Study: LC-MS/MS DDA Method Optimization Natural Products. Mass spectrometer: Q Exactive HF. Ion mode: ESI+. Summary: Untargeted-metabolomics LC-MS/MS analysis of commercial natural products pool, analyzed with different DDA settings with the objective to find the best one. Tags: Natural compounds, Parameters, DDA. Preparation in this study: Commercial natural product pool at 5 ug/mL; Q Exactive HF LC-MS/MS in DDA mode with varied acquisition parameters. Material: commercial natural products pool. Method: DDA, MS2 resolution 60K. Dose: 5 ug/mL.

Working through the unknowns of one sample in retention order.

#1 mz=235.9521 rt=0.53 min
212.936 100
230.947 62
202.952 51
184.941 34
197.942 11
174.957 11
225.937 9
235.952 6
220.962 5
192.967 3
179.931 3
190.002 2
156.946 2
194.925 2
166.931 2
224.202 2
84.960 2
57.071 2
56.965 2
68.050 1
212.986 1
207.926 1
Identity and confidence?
Likely inorganic or metal-containing ion.

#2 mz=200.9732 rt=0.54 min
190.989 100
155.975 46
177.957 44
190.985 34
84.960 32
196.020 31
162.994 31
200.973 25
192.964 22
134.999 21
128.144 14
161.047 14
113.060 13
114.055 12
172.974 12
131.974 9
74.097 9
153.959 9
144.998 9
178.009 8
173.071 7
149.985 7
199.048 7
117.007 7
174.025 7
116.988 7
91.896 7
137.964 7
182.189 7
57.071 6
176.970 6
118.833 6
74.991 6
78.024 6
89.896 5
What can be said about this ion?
Reads as calcium adduct ion (CaC8H3NO3+). A better scan would help confirm this.

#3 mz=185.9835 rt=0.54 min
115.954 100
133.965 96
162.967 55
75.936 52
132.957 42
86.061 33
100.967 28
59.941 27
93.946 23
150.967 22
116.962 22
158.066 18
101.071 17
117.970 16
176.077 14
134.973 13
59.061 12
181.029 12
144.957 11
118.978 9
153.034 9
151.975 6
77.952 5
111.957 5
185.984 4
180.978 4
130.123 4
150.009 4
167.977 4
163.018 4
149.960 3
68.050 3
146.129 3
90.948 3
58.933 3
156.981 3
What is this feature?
Likely inorganic or metal-containing ion.

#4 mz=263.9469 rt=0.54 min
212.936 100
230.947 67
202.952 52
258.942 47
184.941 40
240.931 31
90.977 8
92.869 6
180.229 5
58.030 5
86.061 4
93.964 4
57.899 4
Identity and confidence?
Likely inorganic or metal-containing ion.

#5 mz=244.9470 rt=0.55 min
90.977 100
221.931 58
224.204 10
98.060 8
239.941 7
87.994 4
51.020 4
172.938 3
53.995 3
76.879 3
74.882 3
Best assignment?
Likely inorganic or metal-containing ion.

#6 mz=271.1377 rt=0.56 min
271.138 100 C9H20N4NaO4+ precursor
169.058 51 C5H10N2NaO3+
254.111 39 C9H17N3NaO4+ (loss of NH3)
82.027 11 C2H5NNaO+
167.079 9 C6H12N2NaO2+
184.106 9 C6H15N3NaO2+ (loss of C3H5NO2)
127.048 8 C3H8N2NaO2+
185.077 6
219.767 5
125.069 4 C4H10N2NaO+
236.101 4
185.090 4 C6H14N2NaO3+ (loss of C3H6N2O)
150.053 3 C6H9NNaO2+
212.125 3
247.884 3
167.067 3
237.900 2
219.889 2
108.042 2
219.761 2
213.132 2
110.021 2
81.070 2
259.873 1
68.050 1
69.071 1
183.138 1
177.224 1
203.895 1
202.887 1
143.067 1
86.102 1
126.117 1
132.901 1
150.895 1
What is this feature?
[M+Na]+ of C9H20N4O4, probably Negamycin, CN(CC(=O)O)NC(=O)CC(N)CC(O)CN. Likely class: Carboxylic acids and derivatives.
Candidates for C9H20N4O4 [M+Na]+, with the chance of each: Negamycin, CN(CC(=O)O)NC(=O)CC(N)CC(O)CN 0.75; none of these 0.25

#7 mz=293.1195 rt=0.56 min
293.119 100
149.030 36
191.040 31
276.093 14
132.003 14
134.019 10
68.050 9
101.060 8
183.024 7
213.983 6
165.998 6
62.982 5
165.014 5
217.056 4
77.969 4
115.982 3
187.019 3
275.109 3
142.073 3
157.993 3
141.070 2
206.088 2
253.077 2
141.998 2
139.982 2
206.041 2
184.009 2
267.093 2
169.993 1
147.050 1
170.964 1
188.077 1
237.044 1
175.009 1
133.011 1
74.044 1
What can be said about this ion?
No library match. Ranked ion formulas (unconfirmed): C11H22ClN4OS+ 0.08. Losses from the precursor: NH3 to 276.093. By mass alone: 141.070 C11H9+, 101.060 C5H9O2+.

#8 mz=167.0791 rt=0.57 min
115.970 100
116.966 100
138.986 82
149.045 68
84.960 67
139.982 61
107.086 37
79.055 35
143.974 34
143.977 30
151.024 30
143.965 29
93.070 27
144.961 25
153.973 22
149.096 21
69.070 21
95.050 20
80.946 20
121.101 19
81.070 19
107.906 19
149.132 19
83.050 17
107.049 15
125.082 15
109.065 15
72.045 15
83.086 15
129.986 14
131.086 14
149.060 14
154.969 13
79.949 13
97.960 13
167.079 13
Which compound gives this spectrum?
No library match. No confident formula. By mass alone: 125.082 C5H9N4+, 83.050 C5H7O+.

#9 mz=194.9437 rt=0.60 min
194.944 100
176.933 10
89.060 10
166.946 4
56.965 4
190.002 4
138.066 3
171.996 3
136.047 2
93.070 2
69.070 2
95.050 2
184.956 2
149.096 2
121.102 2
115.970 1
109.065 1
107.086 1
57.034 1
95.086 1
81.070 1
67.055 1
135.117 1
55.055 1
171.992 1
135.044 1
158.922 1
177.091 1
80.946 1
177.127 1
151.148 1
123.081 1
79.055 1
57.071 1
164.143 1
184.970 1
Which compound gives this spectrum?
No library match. No confident formula. Losses from the precursor: H2O to 176.933, 2 H2O to 158.922.

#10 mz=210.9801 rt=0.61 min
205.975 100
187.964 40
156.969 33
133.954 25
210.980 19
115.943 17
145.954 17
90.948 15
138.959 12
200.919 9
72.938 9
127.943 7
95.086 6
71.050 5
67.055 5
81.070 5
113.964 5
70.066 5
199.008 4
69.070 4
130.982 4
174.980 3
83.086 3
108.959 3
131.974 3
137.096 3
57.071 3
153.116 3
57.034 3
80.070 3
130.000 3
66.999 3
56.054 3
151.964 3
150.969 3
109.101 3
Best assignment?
Likely inorganic or metal-containing ion.

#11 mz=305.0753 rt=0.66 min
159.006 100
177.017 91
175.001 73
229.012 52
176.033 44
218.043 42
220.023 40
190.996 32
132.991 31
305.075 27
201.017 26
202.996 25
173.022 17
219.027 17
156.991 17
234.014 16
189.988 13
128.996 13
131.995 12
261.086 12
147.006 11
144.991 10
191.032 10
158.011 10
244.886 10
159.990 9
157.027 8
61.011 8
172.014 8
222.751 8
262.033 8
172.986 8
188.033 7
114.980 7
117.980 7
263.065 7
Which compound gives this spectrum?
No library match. No confident formula. Losses from the precursor: CO2 to 261.086, C5H7NO3 to 176.033.

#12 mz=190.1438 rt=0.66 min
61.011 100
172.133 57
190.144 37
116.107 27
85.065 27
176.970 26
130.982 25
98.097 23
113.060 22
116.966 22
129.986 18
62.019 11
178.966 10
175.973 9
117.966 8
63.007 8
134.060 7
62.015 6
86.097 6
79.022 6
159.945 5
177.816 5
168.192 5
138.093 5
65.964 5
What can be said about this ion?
Best ion formula, uncertain: C9H20NO3+.

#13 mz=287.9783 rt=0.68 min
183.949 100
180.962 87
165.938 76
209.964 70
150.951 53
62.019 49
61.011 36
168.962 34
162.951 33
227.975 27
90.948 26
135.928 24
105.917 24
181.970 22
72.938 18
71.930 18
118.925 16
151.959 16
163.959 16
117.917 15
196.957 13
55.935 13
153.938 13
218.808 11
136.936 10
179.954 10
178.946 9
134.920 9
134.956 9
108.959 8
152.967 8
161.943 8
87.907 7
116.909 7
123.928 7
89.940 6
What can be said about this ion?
Likely inorganic or metal-containing ion.

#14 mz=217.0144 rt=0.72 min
157.011 100 C4H6NaO5+ (loss of C2H4S)
61.011 17 C2H5S+
217.014 11 C6H10NaO5S+ precursor
139.000 4 C4H4NaO4+ (loss of C2H6OS)
199.004 3
172.059 3
180.027 3
128.987 2
174.985 2
143.002 1
156.975 1
Best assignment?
Best ion formula, uncertain: C6H10NaO5S+. This spectrum alone may not be enough to confirm it.

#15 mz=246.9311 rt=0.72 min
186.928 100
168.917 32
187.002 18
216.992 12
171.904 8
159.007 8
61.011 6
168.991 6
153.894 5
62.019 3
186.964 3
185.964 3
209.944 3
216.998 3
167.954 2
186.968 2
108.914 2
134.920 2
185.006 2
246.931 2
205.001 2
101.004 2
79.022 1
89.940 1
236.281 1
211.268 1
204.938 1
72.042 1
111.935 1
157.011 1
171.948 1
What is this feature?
Likely inorganic or metal-containing ion.

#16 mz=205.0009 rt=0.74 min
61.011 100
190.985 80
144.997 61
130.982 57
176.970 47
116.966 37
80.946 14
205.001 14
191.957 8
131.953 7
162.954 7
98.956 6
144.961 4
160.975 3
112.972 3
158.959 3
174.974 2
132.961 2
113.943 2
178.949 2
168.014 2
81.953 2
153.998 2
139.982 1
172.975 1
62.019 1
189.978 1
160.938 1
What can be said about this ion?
Likely inorganic or metal-containing ion.
